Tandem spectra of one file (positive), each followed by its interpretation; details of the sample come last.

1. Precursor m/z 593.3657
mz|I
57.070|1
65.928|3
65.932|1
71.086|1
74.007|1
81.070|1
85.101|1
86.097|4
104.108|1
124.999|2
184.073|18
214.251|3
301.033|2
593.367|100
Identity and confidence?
Low-mass fragments fit 104.108 C5H14NO+, 86.097 C5H12N+, 85.101 C6H13+, 81.070 C6H9+, 57.070 C4H9+.

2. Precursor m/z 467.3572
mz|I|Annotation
57.071|33|C4H9+
71.086|33|C5H11+
73.066|7|C4H9O+
83.086|4|
85.101|29|C6H13+
87.045|4|
89.060|100|C4H9O2+
133.086|23|C6H13O3+
177.113|3|
What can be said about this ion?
Tentatively CCCCCCCCCCOCCOCCOCCOCCOCCOCCOCCO or a related isomer (C24H50O8, [M+H]+). Confidence 0.56.
Chance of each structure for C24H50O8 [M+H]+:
CCCCCCCCCCOCCOCCOCCOCCOCCOCCOCCO 56%
none of these 44%

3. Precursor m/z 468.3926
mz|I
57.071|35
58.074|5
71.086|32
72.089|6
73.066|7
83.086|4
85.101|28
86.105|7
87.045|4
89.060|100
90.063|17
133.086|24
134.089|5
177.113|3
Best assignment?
Low-mass fragments fit 89.060 C4H9O2+, 85.101 C6H13+, 73.066 C4H9O+, 71.086 C5H11+, 57.071 C4H9+.

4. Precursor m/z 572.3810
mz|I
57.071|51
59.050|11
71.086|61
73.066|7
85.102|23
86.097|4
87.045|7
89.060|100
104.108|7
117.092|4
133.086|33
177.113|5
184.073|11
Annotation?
Low-mass fragments fit 133.086 C6H13O3+, 104.108 C5H14NO+, 89.060 C4H9O2+, 87.045 C4H7O2+, 85.102 C6H13+, 73.066 C4H9O+, 71.086 C5H11+, 59.050 C3H7O+, 57.071 C4H9+.

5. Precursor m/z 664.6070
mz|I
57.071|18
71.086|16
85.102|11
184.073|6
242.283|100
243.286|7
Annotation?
Low-mass fragments fit 85.102 C6H13+, 71.086 C5H11+, 57.071 C4H9+.

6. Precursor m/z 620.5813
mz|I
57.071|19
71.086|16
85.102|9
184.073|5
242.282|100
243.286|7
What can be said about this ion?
Low-mass fragments fit 85.102 C6H13+, 71.086 C5H11+, 57.071 C4H9+.

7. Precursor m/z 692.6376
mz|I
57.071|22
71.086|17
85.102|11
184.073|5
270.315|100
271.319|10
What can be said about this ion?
Low-mass fragments fit 85.102 C6H13+, 71.086 C5H11+, 57.071 C4H9+.

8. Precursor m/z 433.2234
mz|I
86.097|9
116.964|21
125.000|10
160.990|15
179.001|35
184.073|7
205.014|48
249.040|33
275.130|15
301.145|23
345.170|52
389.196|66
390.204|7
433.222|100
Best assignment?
Low-mass fragments fit 86.097 C5H12N+.

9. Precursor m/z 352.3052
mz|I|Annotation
57.070|32|C4H9+
71.086|29|C5H11+
73.066|4|
83.086|3|
85.101|28|C6H13+
89.060|100|
107.070|3|
133.086|27|
151.096|3|
177.113|4|
195.123|10|C8H19O5+
Annotation?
Tentatively 2-[2-[2-(2-decoxyethoxy)ethoxy]ethoxy]ethanol, CCCCCCCCCCOCCOCCOCCOCCO or a related isomer (C18H38O5, [M+NH4]+). Confidence 0.58.
Chance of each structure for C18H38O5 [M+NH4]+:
2-[2-[2-(2-decoxyethoxy)ethoxy]ethoxy]ethanol, CCCCCCCCCCOCCOCCOCCOCCO 58%
2-[2-[2-[2-(8-methylnonoxy)ethoxy]ethoxy]ethoxy]ethanol, CC(C)CCCCCCCOCCOCCOCCOCCO 8%
none of these 34%

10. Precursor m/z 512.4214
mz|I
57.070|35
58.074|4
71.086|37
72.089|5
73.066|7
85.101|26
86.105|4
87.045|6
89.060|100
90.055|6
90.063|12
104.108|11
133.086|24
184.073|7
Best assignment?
Low-mass fragments fit 104.108 C5H14NO+, 90.055 C3H8NO2+, 89.060 C4H9O2+, 87.045 C4H7O2+, 85.101 C6H13+, 73.066 C4H9O+, 71.086 C5H11+, 57.070 C4H9+.

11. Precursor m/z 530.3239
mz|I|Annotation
57.071|36|C4H9+
58.074|7|
59.050|6|C3H7O+
71.086|42|C5H11+
72.089|10|
73.066|7|C4H9O+
85.101|25|C6H13+
86.105|8|
87.045|6|C4H7O2+
89.060|100|
90.063|20|
133.086|28|
134.089|8|
177.112|4|
Which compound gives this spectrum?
Tentative composition C27H49NO7P+. This scan alone may not settle the call. Confidence 0.89.

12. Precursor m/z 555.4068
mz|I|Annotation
57.070|38|C4H9+
59.050|5|C3H7O+
71.086|41|C5H11+
73.066|9|C4H9O+
83.086|3|
85.101|27|C6H13+
86.097|3|
87.045|7|C4H7O2+
88.051|6|
89.060|100|C4H9O2+
117.091|4|C6H13O2+
133.086|24|C6H13O3+
184.073|7|
Best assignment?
Tentatively CCCCCCCCCCOCCOCCOCCOCCOCCOCCOCCOCCOCCO or a related isomer (C28H58O10, [M+H]+). Confidence 0.52.
Chance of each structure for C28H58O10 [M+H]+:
CCCCCCCCCCOCCOCCOCCOCCOCCOCCOCCOCCOCCO 52%
CC(C)CCCCCCCOCCOCCOCCOCCOCCOCCOCCOCCOCCO 6%
none of these 42%

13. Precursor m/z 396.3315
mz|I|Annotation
57.071|30|C4H9+
71.086|33|C5H11+
73.066|5|C4H9O+
83.086|4|
85.101|28|C6H13+
89.060|100|C4H9O2+
133.086|30|C6H13O3+
177.113|4|C8H17O4+
239.147|3|
Identity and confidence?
Tentatively 2-[2-[2-[2-(2-decoxyethoxy)ethoxy]ethoxy]ethoxy]ethanol, CCCCCCCCCCOCCOCCOCCOCCOCCO or a related isomer (C20H42O6, [M+NH4]+). Confidence 0.52.
Chance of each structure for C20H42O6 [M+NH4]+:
2-[2-[2-[2-(2-decoxyethoxy)ethoxy]ethoxy]ethoxy]ethanol, CCCCCCCCCCOCCOCCOCCOCCOCCO 52%
CCCCC(C)CCCCOCCOCCOCCOCCOCCO 6%
CCCCCCC(C)CCOCCOCCOCCOCCOCCO 5%
CC(C)CCCCCCCOCCOCCOCCOCCOCCO 4%
CCCCCC(C)CCCOCCOCCOCCOCCOCCO 4%
none of these 29%

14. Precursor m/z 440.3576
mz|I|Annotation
57.071|32|C4H9+
71.086|33|C5H11+
73.066|6|C4H9O+
83.086|4|
85.101|29|C6H13+
87.045|4|
89.060|100|C4H9O2+
133.086|31|C6H13O3+
177.113|6|C8H17O4+
What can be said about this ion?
Tentatively CCCCCCCCCCOCCOCCOCCOCCOCCOCCO or a related isomer (C22H46O7, [M+NH4]+). Confidence 0.63.
Chance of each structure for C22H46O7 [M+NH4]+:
CCCCCCCCCCOCCOCCOCCOCCOCCOCCO 63%
CC(C)CCCCCCCOCCOCCOCCOCCOCCOCCO 6%
none of these 31%

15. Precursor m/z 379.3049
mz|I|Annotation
57.070|34|C4H9+
71.086|33|C5H11+
73.066|6|C4H9O+
83.086|4|C6H11+
85.101|30|C6H13+
89.060|100|C4H9O2+
133.086|22|C6H13O3+
Which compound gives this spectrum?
Tentatively 2-[2-[2-[2-(2-decoxyethoxy)ethoxy]ethoxy]ethoxy]ethanol, CCCCCCCCCCOCCOCCOCCOCCOCCO or a related isomer (C20H42O6, [M+H]+). Confidence 0.63.
Chance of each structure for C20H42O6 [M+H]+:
2-[2-[2-[2-(2-decoxyethoxy)ethoxy]ethoxy]ethoxy]ethanol, CCCCCCCCCCOCCOCCOCCOCCOCCO 63%
CCCCCCC(C)CCOCCOCCOCCOCCOCCO 3%
none of these 34%

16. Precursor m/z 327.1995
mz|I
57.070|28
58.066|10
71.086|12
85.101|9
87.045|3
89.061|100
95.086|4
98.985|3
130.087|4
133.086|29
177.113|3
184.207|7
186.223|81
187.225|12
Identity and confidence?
Low-mass fragments fit 89.061 C4H9O2+, 85.101 C6H13+, 71.086 C5H11+, 58.066 C3H8N+, 57.070 C4H9+.

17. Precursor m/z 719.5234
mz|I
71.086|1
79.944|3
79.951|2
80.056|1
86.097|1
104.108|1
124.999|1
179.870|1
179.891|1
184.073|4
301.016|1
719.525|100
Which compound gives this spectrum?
Low-mass fragments fit 104.108 C5H14NO+, 86.097 C5H12N+, 71.086 C5H11+.

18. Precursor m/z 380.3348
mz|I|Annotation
57.070|36|C4H9+
58.074|3|
71.086|32|C5H11+
72.089|3|
73.066|5|C4H9O+
83.086|4|
85.101|28|C6H13+
86.105|4|
89.060|100|
90.063|10|
133.086|19|
What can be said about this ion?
Likely 3,6,9,12-Tetraoxatetracosan-1-ol, CCCCCCCCCCCCOCCOCCOCCOCCO or a close isomer (C20H42O5, [M+NH4]+). Confidence 0.79.
Chance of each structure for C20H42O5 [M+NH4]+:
3,6,9,12-Tetraoxatetracosan-1-ol, CCCCCCCCCCCCOCCOCCOCCOCCO 79%
2-[2-[2-[2-(5-methylundecoxy)ethoxy]ethoxy]ethoxy]ethanol, CCCCCCC(C)CCCCOCCOCCOCCOCCO 5%
none of these 16%

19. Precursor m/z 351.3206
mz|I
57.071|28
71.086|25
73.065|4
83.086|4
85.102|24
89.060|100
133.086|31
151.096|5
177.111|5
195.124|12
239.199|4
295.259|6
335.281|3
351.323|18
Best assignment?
Low-mass fragments fit 133.086 C6H13O3+, 89.060 C4H9O2+, 85.102 C6H13+, 71.086 C5H11+, 57.071 C4H9+.

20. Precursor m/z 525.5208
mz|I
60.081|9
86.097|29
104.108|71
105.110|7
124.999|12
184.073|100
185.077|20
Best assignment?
Low-mass fragments fit 104.108 C5H14NO+, 86.097 C5H12N+, 60.081 C3H10N+.

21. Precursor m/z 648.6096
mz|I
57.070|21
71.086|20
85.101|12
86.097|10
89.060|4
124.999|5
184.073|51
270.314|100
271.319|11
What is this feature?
Low-mass fragments fit 86.097 C5H12N+, 85.101 C6H13+, 71.086 C5H11+, 57.070 C4H9+.

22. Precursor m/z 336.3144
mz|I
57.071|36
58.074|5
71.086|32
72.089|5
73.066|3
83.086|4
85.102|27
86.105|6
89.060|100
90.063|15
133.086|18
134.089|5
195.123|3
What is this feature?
Low-mass fragments fit 89.060 C4H9O2+, 85.102 C6H13+, 71.086 C5H11+, 57.071 C4H9+.

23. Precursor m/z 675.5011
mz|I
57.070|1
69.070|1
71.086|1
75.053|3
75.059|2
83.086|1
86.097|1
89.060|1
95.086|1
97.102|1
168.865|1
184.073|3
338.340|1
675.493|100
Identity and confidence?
Low-mass fragments fit 97.102 C7H13+, 95.086 C7H11+, 89.060 C4H9O2+, 86.097 C5H12N+, 83.086 C6H11+, 71.086 C5H11+, 69.070 C5H9+, 57.070 C4H9+.

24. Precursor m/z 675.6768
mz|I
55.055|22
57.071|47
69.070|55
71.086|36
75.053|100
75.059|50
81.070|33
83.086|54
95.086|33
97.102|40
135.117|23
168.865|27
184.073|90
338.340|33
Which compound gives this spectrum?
Low-mass fragments fit 97.102 C7H13+, 95.086 C7H11+, 83.086 C6H11+, 81.070 C6H9+, 71.086 C5H11+, 69.070 C5H9+, 57.071 C4H9+, 55.055 C4H7+.

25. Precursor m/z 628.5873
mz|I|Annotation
57.070|39|C4H9+
69.070|3|
71.086|26|C5H11+
83.086|4|
85.101|24|C6H13+
89.060|100|
104.108|19|
107.070|4|C4H11O3+
130.087|3|
133.086|20|
151.096|30|
185.153|24|
Best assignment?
Tentative composition C38H78NO5+. Confidence 0.61.

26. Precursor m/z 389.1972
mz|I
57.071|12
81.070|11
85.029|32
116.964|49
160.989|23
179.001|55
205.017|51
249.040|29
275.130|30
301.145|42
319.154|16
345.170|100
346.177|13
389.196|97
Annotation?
Low-mass fragments fit 85.029 C4H5O2+, 81.070 C6H9+, 57.071 C4H9+.

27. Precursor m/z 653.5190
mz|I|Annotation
55.055|4|
57.034|9|C3H5O+
57.070|75|C4H9+
59.050|85|C3H7O+
69.070|4|
71.086|100|C5H11+
83.086|4|C6H11+
97.102|5|C7H13+
104.108|4|
117.091|10|C6H13O2+
184.073|11|C9H12O4+•
What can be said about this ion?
Tentative composition C35H73O10+. Confidence 0.80.

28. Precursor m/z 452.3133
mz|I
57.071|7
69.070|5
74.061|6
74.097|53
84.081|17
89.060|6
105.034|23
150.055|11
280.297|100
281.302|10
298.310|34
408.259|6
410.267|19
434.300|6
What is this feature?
Low-mass fragments fit 89.060 C4H9O2+, 84.081 C5H10N+, 74.097 C4H12N+, 74.061 C3H8NO+, 69.070 C5H9+, 57.071 C4H9+.

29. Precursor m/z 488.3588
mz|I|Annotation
56.891|10|
57.070|35|C4H9+
71.086|47|C5H11+
85.101|15|C6H13+
89.060|100|
90.063|10|
113.119|9|
121.065|44|C8H9O+
133.086|31|
149.096|11|C10H13O+
165.090|15|
301.027|15|
What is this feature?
[M+NH4]+ of C26H46O7, probably CC(C)(C)CC(C)(C)c1ccc(OCCOCCOCCOCCOCCOCCO)cc1. Confidence 0.71.
Chance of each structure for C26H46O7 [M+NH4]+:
CC(C)(C)CC(C)(C)c1ccc(OCCOCCOCCOCCOCCOCCO)cc1 71%
none of these 29%

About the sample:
Source given for the study: Rattus norvegicus
Instrument: Thermo Q Exactive HF-X Orbitrap
Method: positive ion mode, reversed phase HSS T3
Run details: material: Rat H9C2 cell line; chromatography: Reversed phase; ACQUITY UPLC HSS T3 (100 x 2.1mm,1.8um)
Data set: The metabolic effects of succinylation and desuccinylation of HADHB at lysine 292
